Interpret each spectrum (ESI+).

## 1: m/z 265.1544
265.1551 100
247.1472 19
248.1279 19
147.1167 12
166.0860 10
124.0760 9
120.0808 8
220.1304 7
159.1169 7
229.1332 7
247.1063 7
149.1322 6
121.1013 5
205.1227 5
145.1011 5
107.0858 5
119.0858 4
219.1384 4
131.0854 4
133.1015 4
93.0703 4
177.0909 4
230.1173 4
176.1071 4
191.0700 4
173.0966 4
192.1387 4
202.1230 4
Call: Tentative composition C14H21N2O3+. Confidence 0.65. Retention 3.5 min.
Peak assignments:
  93.0703 = C7H9+
  107.0858 = C8H11+
  119.0858 = C9H11+
  120.0808 = C8H10N+
  121.1013 = C9H13+
  124.0760 = C7H10NO+
  131.0854 = C10H11+
  133.1015 = C10H13+
  145.1011 = C11H13+
  147.1167 = C11H15+
  149.1322 = C11H17+
  159.1169 = C12H15+
  166.0860 = C9H12NO2+
  173.0966 = C12H13O+
  176.1071 = C11H14NO+
  177.0909 = C11H13O2+
  191.0700 = C11H11O3+
  192.1387 = C12H18NO+
  202.1230 = C13H16NO+
  205.1227 = C13H17O2+
  229.1332 = C14H17N2O+
  230.1173 = C14H16NO2+
  248.1279 = C14H18NO3+
  265.1551 = C14H21N2O3+ precursor

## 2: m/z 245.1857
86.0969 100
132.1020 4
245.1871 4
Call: [M+H]+ of C12H24N2O3; a weak lead is Leucylleucine, CC(C)CC(N)C(=O)NC(CC(C)C)C(=O)O or something close to it. Likely class: Carboxylic acids and derivatives. Confidence 0.53. Retention 3.5 min.
Possible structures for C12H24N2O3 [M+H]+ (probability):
  0.53 Leucylleucine, CC(C)CC(N)C(=O)NC(CC(C)C)C(=O)O
  0.07 H-Leu-Ile-OH, CCC(C)C(NC(=O)C(N)CC(C)C)C(=O)O
  0.04 H-Ile-Leu-OH, CCC(C)C(N)C(=O)NC(CC(C)C)C(=O)O
  0.36 other
Peak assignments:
  86.0969 = C5H12N+
  132.1020 = C6H14NO2+
  245.1871 = C12H25N2O3+ precursor

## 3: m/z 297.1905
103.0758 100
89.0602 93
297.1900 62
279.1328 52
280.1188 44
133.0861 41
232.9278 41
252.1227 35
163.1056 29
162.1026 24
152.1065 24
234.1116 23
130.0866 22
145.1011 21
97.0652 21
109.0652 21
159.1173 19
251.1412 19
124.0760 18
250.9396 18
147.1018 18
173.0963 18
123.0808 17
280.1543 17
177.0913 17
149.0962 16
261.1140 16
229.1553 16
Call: Tentative composition C13H29O7+. Retention 3.6 min.

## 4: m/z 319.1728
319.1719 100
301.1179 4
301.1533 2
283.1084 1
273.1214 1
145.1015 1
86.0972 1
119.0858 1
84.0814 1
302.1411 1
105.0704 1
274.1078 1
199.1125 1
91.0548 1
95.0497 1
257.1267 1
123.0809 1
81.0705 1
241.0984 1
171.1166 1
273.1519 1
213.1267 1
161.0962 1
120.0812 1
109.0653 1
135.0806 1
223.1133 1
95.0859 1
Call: Fragments with one fitting formula: 145.1015 C11H13+, 135.0806 C9H11O+, 123.0809 C8H11O+, 120.0812 C8H10N+, 119.0858 C9H11+, 109.0653 C7H9O+, 105.0704 C8H9+, 95.0859 C7H11+, 95.0497 C6H7O+, 91.0548 C7H7+, 81.0705 C6H9+. Often a marker: 120.0812 (phenylalanine immonium), 91.0548 (benzyl or tropylium); isomers are possible. Retention 3.6 min.

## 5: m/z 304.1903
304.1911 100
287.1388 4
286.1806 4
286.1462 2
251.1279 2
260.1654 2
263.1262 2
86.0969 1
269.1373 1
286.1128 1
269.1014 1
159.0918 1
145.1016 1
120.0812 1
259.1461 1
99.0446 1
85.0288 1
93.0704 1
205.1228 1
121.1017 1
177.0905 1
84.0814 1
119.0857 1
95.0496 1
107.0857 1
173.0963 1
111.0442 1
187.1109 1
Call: Tentative composition C18H26NO3+. Confidence 0.67. Retention 3.6 min.
Peak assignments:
  84.0814 = C5H10N+
  85.0288 = C4H5O2+
  86.0969 = C5H12N+
  93.0704 = C7H9+
  95.0496 = C6H7O+
  99.0446 = C5H7O2+
  107.0857 = C8H11+
  111.0442 = C6H7O2+
  119.0857 = C9H11+
  120.0812 = C8H10N+
  121.1017 = C9H13+
  145.1016 = C11H13+
  173.0963 = C12H13O+
  177.0905 = C11H13O2+
  205.1228 = C13H17O2+
  260.1654 = C16H22NO2+
  286.1806 = C18H24NO2+
  304.1911 = C18H26NO3+ precursor

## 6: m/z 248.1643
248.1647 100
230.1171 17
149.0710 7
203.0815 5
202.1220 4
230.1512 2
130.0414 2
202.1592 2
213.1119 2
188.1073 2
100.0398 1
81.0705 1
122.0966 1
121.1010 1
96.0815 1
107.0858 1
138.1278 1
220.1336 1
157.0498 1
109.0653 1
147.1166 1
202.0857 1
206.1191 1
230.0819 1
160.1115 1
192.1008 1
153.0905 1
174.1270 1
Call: Tentative composition C15H22NO2+. Retention 3.7 min.

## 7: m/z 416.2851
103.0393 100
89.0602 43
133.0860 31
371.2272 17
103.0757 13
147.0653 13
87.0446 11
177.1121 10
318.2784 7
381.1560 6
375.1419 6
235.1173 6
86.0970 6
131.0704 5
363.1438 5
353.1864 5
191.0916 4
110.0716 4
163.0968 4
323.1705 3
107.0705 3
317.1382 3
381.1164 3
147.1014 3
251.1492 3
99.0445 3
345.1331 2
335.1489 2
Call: Tentative composition C18H42NO9+. Confidence 0.51. Retention 3.7 min.
Peak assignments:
  87.0446 = C4H7O2+
  89.0602 = C4H9O2+
  103.0393 = C4H7O3+
  103.0757 = C5H11O2+
  131.0704 = C6H11O3+
  133.0860 = C6H13O3+
  147.0653 = C6H11O4+
  163.0968 = C7H15O4+
  177.1121 = C8H17O4+
  191.0916 = C8H15O5+

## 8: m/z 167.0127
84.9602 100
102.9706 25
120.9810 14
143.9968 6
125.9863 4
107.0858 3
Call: Likely inorganic or metal-containing ion. Confidence 0.80. Retention 3.7 min.

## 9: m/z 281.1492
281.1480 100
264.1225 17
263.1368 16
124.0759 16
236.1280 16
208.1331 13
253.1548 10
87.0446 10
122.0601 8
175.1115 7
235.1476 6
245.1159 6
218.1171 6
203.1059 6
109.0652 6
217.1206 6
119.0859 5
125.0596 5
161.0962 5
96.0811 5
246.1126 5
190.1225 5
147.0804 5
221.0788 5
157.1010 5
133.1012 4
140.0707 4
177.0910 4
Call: Neutral losses: NH3 to 264.1225, CO to 253.1548, H2O + NH3 to 246.1126, CH3NO to 236.1280. Fragments with one fitting formula: 161.0962 C11H13O+, 147.0804 C10H11O+, 140.0707 C7H10NO2+, 133.1012 C10H13+, 125.0596 C7H9O2+, 124.0759 C7H10NO+, 122.0601 C7H8NO+, 119.0859 C9H11+, 109.0652 C7H9O+, 96.0811 C6H10N+, 87.0446 C4H7O2+. Retention 3.7 min.

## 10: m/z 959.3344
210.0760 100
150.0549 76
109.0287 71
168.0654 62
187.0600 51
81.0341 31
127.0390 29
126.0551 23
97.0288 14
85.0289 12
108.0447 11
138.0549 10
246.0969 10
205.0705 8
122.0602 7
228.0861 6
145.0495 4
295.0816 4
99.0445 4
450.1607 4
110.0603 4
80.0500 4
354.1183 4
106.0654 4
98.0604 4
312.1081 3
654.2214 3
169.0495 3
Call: Fragments with one fitting formula: 168.0654 C8H10NO3+, 150.0549 C8H8NO2+, 138.0549 C7H8NO2+, 127.0390 C6H7O3+, 126.0551 C6H8NO2+, 122.0602 C7H8NO+, 109.0287 C6H5O2+, 108.0447 C6H6NO+, 97.0288 C5H5O2+, 85.0289 C4H5O2+, 81.0341 C5H5O+. Retention 3.7 min.

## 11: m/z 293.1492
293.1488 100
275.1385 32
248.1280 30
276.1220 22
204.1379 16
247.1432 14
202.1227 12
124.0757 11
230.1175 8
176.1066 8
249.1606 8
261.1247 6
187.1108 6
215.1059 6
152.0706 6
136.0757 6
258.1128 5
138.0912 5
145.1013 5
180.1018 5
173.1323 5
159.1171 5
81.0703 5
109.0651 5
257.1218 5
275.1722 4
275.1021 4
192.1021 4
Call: C15H21N2O4+; most likely C15H20N2O4 as [M+H]+. No structure assigned. Confidence 0.75. Retention 3.7 min.
Possible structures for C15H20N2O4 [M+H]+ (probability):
  0.10 Epiderstatin, CC1CC(C)C(O)=NC1=CC(=O)CC1CC(=O)N=C(O)C1
  0.06 Bripiodionen, CC(C)C1OC(=C2C(=O)C(CC(N)=O)N=C2O)C=CC1C
  0.84 other
Peak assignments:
  81.0703 = C6H9+
  109.0651 = C7H9O+
  124.0757 = C7H10NO+
  136.0757 = C8H10NO+
  138.0912 = C8H12NO+
  145.1013 = C11H13+
  152.0706 = C8H10NO2+
  159.1171 = C12H15+
  173.1323 = C13H17+
  176.1066 = C11H14NO+
  180.1018 = C10H14NO2+
  192.1021 = C11H14NO2+
  202.1227 = C13H16NO+
  204.1379 = C13H18NO+
  230.1175 = C14H16NO2+
  248.1280 = C14H18NO3+
  249.1606 = C14H21N2O2+
  258.1128 = C15H16NO3+
  261.1247 = C14H17N2O3+
  293.1488 = C15H21N2O4+ precursor

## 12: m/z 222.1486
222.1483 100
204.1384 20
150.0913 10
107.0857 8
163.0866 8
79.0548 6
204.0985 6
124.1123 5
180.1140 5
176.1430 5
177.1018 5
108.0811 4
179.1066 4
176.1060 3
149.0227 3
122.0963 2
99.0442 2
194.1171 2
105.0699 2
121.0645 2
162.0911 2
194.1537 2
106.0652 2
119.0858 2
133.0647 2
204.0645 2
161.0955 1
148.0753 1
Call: Tentative composition C13H20NO2+. Confidence 0.79. Retention 3.8 min.
Peak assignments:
  79.0548 = C6H7+
  99.0442 = C5H7O2+
  105.0699 = C8H9+
  106.0652 = C7H8N+
  107.0857 = C8H11+
  108.0811 = C7H10N+
  119.0858 = C9H11+
  121.0645 = C8H9O+
  122.0963 = C8H12N+
  124.1123 = C8H14N+
  133.0647 = C9H9O+
  148.0753 = C9H10NO+
  150.0913 = C9H12NO+
  161.0955 = C11H13O+
  162.0911 = C10H12NO+
  176.1430 = C12H18N+
  179.1066 = C11H15O2+
  180.1140 = C11H16O2+•
  194.1171 = C11H16NO2+
  194.1537 = C12H20NO+
  204.1384 = C13H18NO+
  222.1483 = C13H20NO2+ precursor

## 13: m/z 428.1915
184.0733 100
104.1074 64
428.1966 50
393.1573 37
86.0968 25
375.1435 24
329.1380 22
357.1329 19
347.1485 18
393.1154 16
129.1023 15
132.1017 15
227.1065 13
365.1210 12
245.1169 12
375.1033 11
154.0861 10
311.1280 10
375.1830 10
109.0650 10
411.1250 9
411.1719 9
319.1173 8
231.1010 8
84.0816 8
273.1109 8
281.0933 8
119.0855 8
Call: Fragments with one fitting formula: 132.1017 C6H14NO2+, 129.1023 C6H13N2O+, 119.0855 C9H11+, 109.0650 C7H9O+, 104.1074 C5H14NO+, 86.0968 C5H12N+. Often a marker: 104.1074 (choline); isomers are possible. Retention 3.8 min.

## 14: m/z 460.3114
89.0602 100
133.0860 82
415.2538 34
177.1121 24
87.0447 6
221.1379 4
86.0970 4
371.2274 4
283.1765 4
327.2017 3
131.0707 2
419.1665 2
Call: Tentatively PEG-10EO, CCOCCOCCOCCOCCOCCOCCOCCOCCOCCO (C20H42O10, [M+NH4]+). Likely class: Organooxygen compounds. Confidence 0.54. Retention 3.8 min.
Possible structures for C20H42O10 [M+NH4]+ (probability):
  0.54 PEG-10EO, CCOCCOCCOCCOCCOCCOCCOCCOCCOCCO
  0.46 other
Peak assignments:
  87.0447 = C4H7O2+
  89.0602 = C4H9O2+
  133.0860 = C6H13O3+
  177.1121 = C8H17O4+
  221.1379 = C10H21O5+
  415.2538 = C18H39O10+

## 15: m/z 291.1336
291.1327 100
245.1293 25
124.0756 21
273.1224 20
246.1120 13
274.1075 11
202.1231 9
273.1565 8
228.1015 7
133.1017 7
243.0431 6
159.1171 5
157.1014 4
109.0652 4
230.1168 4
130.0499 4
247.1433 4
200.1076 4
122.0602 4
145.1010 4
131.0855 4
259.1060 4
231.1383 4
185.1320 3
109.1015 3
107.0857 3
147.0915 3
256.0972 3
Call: Neutral losses: NH3 to 274.1075, H2O + NH3 to 256.0972, CH3NO to 246.1120, CH2O2 to 245.1293. Fragments with one fitting formula: 159.1171 C12H15+, 157.1014 C12H13+, 133.1017 C10H13+, 131.0855 C10H11+, 130.0499 C5H8NO3+, 124.0756 C7H10NO+, 122.0602 C7H8NO+, 109.1015 C8H13+, 109.0652 C7H9O+, 107.0857 C8H11+. Retention 3.8 min.

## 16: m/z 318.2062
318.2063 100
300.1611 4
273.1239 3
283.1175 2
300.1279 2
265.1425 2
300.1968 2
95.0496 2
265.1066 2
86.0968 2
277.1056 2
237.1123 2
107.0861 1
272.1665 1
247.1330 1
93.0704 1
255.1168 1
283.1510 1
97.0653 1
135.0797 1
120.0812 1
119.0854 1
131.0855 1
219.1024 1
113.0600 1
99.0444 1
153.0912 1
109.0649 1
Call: Tentative composition C19H28NO3+. Confidence 0.87. Retention 3.9 min.
Peak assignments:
  86.0968 = C5H12N+
  93.0704 = C7H9+
  95.0496 = C6H7O+
  97.0653 = C6H9O+
  99.0444 = C5H7O2+
  107.0861 = C8H11+
  109.0649 = C7H9O+
  113.0600 = C6H9O2+
  119.0854 = C9H11+
  120.0812 = C8H10N+
  131.0855 = C10H11+
  153.0912 = C9H13O2+
  219.1024 = C13H15O3+
  247.1330 = C15H19O3+
  300.1968 = C19H26NO2+
  318.2063 = C19H28NO3+ precursor

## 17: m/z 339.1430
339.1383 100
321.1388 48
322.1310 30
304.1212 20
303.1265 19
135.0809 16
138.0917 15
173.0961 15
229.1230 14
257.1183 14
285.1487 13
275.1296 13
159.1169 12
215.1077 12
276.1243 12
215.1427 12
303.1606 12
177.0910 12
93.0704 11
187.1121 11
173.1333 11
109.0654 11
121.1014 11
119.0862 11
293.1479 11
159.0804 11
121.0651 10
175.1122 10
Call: Neutral losses: C6H10O5 to 177.0910, C6H12O6 to 159.0804. Fragments with one fitting formula: 173.1333 C13H17+, 173.0961 C12H13O+, 159.1169 C12H15+, 159.0804 C11H11O+, 138.0917 C8H12NO+, 135.0809 C9H11O+, 121.1014 C9H13+, 121.0651 C8H9O+, 119.0862 C9H11+, 109.0654 C7H9O+, 93.0704 C7H9+. Retention 3.9 min.

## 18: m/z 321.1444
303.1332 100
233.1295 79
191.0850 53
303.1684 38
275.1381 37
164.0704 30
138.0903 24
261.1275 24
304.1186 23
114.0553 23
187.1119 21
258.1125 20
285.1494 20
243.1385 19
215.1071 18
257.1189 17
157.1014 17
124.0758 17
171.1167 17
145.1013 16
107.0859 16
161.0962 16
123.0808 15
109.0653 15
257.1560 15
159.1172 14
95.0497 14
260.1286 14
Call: Neutral losses: NH3 to 304.1186. Fragments with one fitting formula: 159.1172 C12H15+, 157.1014 C12H13+, 145.1013 C11H13+, 124.0758 C7H10NO+, 123.0808 C8H11O+, 114.0553 C5H8NO2+, 109.0653 C7H9O+, 107.0859 C8H11+, 95.0497 C6H7O+. Retention 3.9 min.

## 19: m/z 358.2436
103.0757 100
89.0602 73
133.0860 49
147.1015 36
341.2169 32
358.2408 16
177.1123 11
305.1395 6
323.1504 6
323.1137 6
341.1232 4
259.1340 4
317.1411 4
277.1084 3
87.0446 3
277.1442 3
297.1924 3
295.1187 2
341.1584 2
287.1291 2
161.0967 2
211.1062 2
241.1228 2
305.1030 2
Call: [M+NH4]+ of C15H32O8, probably COCCOCCOCCOCCOCCOCCOCCO. Likely class: Organooxygen compounds. Confidence 0.74. Retention 3.9 min.
Possible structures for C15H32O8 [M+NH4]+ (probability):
  0.74 COCCOCCOCCOCCOCCOCCOCCO
  0.26 other
Peak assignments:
  89.0602 = C4H9O2+
  103.0757 = C5H11O2+ (piece *CCOCCOC)
  133.0860 = C6H13O3+
  147.1015 = C7H15O3+ (piece *CCOCCOCCOC)
  177.1123 = C8H17O4+
  341.2169 = C15H33O8+
  358.2408 = C15H36NO8+ precursor

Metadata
Source given for the study: environmental samples
MS platform: Q Exactive
Preparation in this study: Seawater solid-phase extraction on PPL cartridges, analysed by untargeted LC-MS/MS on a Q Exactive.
Material: coastal sea water DOM
Extract: PPL solid-phase extraction
Project: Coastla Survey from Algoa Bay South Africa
